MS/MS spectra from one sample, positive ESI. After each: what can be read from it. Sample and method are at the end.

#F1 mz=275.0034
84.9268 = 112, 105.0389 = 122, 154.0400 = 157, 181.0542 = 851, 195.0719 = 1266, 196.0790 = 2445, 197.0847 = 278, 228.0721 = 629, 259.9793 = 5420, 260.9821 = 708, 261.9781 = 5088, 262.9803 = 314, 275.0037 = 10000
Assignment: Reads as inorganic or metal-containing ion. Observed at 0.7 min.

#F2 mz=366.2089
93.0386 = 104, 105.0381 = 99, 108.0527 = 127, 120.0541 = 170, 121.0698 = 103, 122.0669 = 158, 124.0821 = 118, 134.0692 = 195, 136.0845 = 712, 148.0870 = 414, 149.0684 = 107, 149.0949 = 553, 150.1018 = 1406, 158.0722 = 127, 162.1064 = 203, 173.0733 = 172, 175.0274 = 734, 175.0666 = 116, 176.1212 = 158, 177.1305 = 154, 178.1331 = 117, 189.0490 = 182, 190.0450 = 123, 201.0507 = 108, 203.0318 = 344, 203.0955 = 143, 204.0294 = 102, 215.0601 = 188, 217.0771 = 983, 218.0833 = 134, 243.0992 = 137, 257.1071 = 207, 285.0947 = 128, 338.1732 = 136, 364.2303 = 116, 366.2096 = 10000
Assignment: Formula candidates: C15H32N3O5S+ (87% of fragment height). Observed at 0.8 min.

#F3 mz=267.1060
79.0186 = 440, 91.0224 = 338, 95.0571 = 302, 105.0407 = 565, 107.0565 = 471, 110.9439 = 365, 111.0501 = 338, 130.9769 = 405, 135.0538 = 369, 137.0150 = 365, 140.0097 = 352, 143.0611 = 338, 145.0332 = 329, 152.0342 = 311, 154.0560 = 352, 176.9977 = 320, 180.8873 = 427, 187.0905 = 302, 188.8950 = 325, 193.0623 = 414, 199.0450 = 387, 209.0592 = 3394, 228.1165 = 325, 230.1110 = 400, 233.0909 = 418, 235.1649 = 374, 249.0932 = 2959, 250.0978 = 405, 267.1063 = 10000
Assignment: Losses from the precursor: H2O to 249.0932. By mass alone: 79.0186 C5H3O+. Observed at 0.8 min.

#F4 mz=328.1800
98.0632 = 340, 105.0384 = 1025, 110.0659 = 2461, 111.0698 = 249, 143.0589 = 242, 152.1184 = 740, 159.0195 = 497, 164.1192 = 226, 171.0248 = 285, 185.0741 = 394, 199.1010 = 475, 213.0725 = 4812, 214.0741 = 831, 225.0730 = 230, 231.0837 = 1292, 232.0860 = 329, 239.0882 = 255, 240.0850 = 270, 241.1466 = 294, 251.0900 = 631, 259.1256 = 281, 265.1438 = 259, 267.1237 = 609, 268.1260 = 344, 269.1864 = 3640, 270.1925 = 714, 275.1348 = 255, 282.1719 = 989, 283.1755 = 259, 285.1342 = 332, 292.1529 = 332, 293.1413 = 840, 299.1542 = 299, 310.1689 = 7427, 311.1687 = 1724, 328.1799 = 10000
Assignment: Losses from the precursor: H2O + NH3 to 293.1413, CH2O2 to 282.1719. Observed at 0.9 min.

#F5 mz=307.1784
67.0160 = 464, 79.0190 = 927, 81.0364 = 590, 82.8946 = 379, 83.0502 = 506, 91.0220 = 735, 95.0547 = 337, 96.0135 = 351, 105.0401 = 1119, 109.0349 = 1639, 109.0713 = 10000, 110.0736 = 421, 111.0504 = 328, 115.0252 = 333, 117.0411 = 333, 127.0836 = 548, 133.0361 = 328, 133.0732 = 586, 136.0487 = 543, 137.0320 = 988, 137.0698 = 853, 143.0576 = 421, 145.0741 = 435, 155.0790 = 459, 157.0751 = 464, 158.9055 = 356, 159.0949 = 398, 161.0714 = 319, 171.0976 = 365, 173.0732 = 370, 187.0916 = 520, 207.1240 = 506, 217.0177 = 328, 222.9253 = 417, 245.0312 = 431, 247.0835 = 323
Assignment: By mass alone: 83.0502 C5H7O+, 79.0190 C5H3O+. Formula candidates: C15H23N4O3+ (60% of fragment height). Observed at 1.6 min.

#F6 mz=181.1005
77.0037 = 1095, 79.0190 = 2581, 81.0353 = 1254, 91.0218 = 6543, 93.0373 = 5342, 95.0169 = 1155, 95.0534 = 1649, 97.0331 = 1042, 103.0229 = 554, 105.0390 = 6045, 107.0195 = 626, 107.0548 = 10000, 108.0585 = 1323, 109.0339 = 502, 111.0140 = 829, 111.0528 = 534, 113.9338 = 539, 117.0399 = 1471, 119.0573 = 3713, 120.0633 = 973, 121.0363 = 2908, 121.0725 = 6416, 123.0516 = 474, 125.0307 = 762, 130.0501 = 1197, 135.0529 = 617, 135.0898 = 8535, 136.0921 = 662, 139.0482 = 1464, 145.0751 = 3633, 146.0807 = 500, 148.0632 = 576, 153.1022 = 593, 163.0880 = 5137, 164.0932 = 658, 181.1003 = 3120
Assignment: Losses from the precursor: H2O to 163.0880. Observed at 2.5 min.

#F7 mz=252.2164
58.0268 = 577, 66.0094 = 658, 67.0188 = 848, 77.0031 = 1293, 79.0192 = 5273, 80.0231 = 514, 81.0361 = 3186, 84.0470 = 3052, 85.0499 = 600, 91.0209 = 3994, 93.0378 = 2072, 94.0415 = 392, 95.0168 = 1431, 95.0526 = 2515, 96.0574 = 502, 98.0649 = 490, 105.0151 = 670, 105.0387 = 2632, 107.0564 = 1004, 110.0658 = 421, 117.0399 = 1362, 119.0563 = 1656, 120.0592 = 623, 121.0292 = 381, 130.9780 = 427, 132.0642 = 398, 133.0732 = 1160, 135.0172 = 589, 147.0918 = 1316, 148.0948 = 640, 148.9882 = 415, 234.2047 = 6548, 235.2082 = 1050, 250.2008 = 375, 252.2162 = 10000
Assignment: Losses from the precursor: H2O to 234.2047. Observed at 2.6 min.

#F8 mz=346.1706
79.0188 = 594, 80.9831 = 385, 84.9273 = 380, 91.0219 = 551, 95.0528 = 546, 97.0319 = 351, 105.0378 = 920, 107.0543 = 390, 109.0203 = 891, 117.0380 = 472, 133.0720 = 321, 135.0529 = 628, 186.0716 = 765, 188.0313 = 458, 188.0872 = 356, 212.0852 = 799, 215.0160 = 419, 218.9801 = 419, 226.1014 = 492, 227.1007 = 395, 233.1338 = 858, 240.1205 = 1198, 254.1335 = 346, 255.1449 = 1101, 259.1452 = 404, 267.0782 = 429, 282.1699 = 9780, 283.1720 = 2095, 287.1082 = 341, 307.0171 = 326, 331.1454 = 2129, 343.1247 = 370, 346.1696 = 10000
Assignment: By mass alone: 79.0188 C5H3O+. Formula candidates: C16H28NO5S+ (78% of fragment height). Observed at 2.8 min.

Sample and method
Species: Rivulariaceae (cyanobacteria)
Mass spectrometer: maXis
Extract: crude extract
Method: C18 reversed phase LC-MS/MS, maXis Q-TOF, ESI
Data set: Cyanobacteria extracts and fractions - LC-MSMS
